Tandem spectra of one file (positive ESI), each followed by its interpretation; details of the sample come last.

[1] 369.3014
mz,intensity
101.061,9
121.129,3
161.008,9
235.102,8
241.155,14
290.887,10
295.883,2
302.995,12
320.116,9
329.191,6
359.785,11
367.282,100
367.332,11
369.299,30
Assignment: Tentative composition C22H41O4+. A better scan would help confirm this. Elutes at 445 s.

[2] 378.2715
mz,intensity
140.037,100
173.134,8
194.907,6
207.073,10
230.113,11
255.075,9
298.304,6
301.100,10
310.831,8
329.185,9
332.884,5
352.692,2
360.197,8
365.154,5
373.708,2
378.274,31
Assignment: C19H40NO4S+; most likely C19H39NO4S as [M+H]+. No structure assigned. A better scan would help confirm this. Estimated probability 0.74. Elutes at 389 s.
Annotated peaks: 140.037 C3H10NO3S+
Structure candidates for C19H39NO4S [M+H]+, most likely first: 21% 2-[hexadecanoyl(methyl)amino]ethanesulfonic acid, CCCCCCCCCCCCCCCC(=O)N(C)CCS(=O)(=O)O; 15% 3-(hexadecanoylamino)propane-1-sulfonic acid, CCCCCCCCCCCCCCCC(=O)NCCCS(=O)(=O)O; 3% 1-(hexadecanoylamino)propane-2-sulfonic acid, CCCCCCCCCCCCCCCC(=O)NCC(C)S(=O)(=O)O; 61% other

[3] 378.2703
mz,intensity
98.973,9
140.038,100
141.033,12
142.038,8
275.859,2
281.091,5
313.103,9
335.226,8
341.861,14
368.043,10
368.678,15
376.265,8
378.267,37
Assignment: C19H40NO4S+; most likely C19H39NO4S as [M+H]+. No structure assigned. A better scan would help confirm this. Estimated probability 0.77. Elutes at 390 s.
Annotated peaks: 98.973 H3O4S+; 140.038 C3H10NO3S+; 335.226 C17H35O4S+ (loss of C2H5N)
Structure candidates for C19H39NO4S [M+H]+, most likely first: 21% 2-[hexadecanoyl(methyl)amino]ethanesulfonic acid, CCCCCCCCCCCCCCCC(=O)N(C)CCS(=O)(=O)O; 15% 3-(hexadecanoylamino)propane-1-sulfonic acid, CCCCCCCCCCCCCCCC(=O)NCCCS(=O)(=O)O; 3% 1-(hexadecanoylamino)propane-2-sulfonic acid, CCCCCCCCCCCCCCCC(=O)NCC(C)S(=O)(=O)O; 61% other

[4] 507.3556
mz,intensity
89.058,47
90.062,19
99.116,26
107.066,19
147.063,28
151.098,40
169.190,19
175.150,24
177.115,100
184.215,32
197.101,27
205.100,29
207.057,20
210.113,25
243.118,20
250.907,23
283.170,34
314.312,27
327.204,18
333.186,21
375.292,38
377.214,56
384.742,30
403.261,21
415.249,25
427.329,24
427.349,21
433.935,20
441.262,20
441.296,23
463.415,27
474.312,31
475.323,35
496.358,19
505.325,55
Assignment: Low-mass fragments fit 99.116 C7H15+, 89.058 C4H9O2+. Commonly read as 89.058 (polyethylene glycol unit), though other structures fit. Elutes at 465 s.

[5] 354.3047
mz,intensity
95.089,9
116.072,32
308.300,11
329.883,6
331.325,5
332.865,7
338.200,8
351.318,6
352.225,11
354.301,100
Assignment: Tentative composition C21H40NO3+. A better scan would help confirm this. Elutes at 438 s.

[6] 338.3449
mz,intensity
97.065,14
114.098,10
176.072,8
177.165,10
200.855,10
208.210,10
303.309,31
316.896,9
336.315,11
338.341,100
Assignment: The ion is C22H44NO+. A better scan would help confirm this. Elutes at 506 s.

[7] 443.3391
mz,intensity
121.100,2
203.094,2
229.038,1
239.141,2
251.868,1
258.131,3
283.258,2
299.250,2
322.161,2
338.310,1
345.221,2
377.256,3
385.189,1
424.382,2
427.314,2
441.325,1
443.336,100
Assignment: Tentative composition C23H48NaO6+. Another ion of the same compound would help confirm this. Elutes at 421 s.

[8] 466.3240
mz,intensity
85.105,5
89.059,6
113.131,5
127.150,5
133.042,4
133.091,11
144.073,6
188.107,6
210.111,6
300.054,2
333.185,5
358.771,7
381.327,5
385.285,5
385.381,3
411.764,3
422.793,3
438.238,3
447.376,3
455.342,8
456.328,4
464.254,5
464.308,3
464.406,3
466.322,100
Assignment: Low-mass fragments fit 127.150 C9H19+, 113.131 C8H17+, 89.059 C4H9O2+. Commonly read as 89.059 (polyethylene glycol unit), though other structures fit. Elutes at 502 s.

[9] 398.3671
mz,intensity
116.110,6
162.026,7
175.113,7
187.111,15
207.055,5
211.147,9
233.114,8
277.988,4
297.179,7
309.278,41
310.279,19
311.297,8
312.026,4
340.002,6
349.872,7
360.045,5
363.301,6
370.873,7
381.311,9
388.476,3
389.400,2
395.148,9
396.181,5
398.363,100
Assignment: Tentative composition C24H48NO3+. A better scan would help confirm this. Elutes at 385 s.

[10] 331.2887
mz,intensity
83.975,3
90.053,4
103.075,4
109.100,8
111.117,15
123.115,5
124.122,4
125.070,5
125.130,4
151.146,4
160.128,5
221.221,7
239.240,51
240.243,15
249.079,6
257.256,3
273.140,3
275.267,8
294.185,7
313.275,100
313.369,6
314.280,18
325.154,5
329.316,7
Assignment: Tentatively the lipid MG 16:0 (C19H38O4, [M+H]+). A better scan would help confirm this. Estimated probability 0.60. Elutes at 426 s.
Annotated peaks: 103.075 C5H11O2+; 109.100 C8H13+; 111.117 C8H15+; 123.115 C9H15+; 239.240 C16H31O+ (loss of C3H8O3); 313.275 C19H37O3+ (loss of H2O)

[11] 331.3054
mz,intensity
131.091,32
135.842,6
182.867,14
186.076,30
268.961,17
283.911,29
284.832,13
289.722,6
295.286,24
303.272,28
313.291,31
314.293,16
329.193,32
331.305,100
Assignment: Neutral losses: C2H4 to 303.272, 2 H2O to 295.286. Elutes at 483 s.

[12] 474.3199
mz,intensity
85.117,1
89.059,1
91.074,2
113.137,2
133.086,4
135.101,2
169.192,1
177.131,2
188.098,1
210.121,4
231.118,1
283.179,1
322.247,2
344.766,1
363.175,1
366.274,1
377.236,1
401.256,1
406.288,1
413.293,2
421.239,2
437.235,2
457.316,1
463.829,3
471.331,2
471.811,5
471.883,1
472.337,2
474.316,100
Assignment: Low-mass fragments fit 135.101 C6H15O3+, 91.074 C4H11O2+, 89.059 C4H9O2+. Commonly read as 89.059 (polyethylene glycol unit), though other structures fit. Elutes at 465 s.

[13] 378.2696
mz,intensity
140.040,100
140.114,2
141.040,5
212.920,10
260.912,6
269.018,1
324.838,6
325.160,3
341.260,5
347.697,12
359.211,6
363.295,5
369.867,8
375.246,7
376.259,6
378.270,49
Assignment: C19H40NO4S+; most likely C19H39NO4S as [M+H]+. No structure assigned. A better scan would help confirm this. Estimated probability 0.75. Elutes at 386 s.
Annotated peaks: 140.040 C3H10NO3S+; 378.270 precursor
Structure candidates for C19H39NO4S [M+H]+, most likely first: 21% 2-[hexadecanoyl(methyl)amino]ethanesulfonic acid, CCCCCCCCCCCCCCCC(=O)N(C)CCS(=O)(=O)O; 17% 3-(hexadecanoylamino)propane-1-sulfonic acid, CCCCCCCCCCCCCCCC(=O)NCCCS(=O)(=O)O; 62% other

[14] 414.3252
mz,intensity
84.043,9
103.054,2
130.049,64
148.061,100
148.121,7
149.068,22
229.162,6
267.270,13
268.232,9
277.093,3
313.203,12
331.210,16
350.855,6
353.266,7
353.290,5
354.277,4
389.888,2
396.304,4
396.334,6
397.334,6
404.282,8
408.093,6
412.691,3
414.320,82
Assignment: Likely Glu-C18:0, CCCCCCCCCCCCCCCCCC(=O)NC(CCC(=O)O)C(=O)O or a close isomer (C23H43NO5, [M+H]+). Likely class: Carboxylic acids and derivatives. Estimated probability 0.84. Elutes at 426 s.
Annotated peaks: 84.043 C4H6NO+; 130.049 C5H8NO3+; 148.061 C5H10NO4+; 267.270 C18H35O+; 313.203 C17H29O5+; 353.266 C21H37O4+ (loss of C2H7NO); 414.320 precursor
Structure candidates for C23H43NO5 [M+H]+, most likely first: 84% Glu-C18:0, CCCCCCCCCCCCCCCCCC(=O)NC(CCC(=O)O)C(=O)O; 16% other

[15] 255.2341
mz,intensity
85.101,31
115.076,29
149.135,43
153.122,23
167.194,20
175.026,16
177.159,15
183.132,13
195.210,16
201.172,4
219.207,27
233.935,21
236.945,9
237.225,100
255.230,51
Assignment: The ion is C16H31O2+. A better scan would help confirm this. Elutes at 429 s.

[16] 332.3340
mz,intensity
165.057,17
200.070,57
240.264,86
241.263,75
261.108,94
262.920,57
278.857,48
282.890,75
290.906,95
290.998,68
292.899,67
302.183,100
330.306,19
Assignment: The ion is C23H42N+. A better scan would help confirm this. Elutes at 379 s.

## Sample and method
Organism: Homo sapiens
MS platform: maXis
Study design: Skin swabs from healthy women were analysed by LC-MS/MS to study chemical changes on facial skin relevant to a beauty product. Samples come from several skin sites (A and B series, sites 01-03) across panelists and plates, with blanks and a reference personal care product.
Clinical group: healthy
Material: facial skin swab
Method: C18 reverse phase, ESI positive, maXis
Extract: ethanol-water 1:1
Data set: Shiseido skin samples
Repository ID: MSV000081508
